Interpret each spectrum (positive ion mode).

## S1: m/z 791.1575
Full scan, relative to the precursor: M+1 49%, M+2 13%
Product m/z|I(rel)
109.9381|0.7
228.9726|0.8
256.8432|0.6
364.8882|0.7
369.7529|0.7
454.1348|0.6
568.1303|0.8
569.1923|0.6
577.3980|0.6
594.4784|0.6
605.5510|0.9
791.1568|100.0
Ion formula probably C40H32NaO16+. Another ion of the same compound would help confirm this. Elutes at 4.5 min. CE 23.

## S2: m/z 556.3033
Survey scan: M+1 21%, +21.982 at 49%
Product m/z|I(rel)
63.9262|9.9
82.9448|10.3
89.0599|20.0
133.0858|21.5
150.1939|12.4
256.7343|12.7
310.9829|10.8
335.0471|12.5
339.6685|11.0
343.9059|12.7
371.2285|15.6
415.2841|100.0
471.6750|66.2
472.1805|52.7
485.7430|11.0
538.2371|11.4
Neutral losses: C2H8NO4P to 415.2841. Ion formula probably C28H47NO8P+. This scan alone may not settle the call. Much of the strong signal is not assigned to this ion. Elutes at 4.5 min. CE 23.

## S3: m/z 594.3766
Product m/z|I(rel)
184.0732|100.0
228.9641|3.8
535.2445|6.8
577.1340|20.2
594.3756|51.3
Tentatively the lipid PC 21:1;O (C29H56NO9P, [M+H]+). This scan alone may not settle the call. The spectrum may be mixed. Elutes at 4.5 min. CE 23.

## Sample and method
Species: Homo sapiens
Acquired on: Thermo Orbitrap Exploris 240
Run details: treatment: mock infection; time: 72 hours post infection; strain: HFF-hTERT fibroblasts; material: cultured fibroblast cells; sample source: Primary human fibroblast cells (HFF)
Title: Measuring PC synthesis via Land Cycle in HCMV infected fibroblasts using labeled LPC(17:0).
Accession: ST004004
